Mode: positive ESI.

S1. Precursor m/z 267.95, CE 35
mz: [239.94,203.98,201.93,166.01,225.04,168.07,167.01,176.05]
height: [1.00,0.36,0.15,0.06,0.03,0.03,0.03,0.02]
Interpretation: Reads as inorganic or metal-containing ion. A better scan would help confirm this. RT = 1.0 min

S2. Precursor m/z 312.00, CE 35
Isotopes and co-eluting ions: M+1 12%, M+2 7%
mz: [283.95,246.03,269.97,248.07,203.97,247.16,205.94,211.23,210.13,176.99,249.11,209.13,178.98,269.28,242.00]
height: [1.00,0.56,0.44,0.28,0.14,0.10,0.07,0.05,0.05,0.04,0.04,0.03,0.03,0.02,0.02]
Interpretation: Reads as inorganic or metal-containing ion. A better scan would help confirm this. RT = 1.1 min

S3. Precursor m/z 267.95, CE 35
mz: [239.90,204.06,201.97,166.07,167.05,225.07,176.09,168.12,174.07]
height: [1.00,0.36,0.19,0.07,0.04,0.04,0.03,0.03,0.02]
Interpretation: Reads as inorganic or metal-containing ion. A better scan would help confirm this. RT = 1.1 min

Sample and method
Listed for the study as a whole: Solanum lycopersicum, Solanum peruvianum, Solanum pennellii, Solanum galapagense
Mass spectrometer: LTQ-FT (Thermo Fisher Scientific)
Sample: cultivar: LA3858; tissue: fruit; organism: Solanum peruvianum
Study: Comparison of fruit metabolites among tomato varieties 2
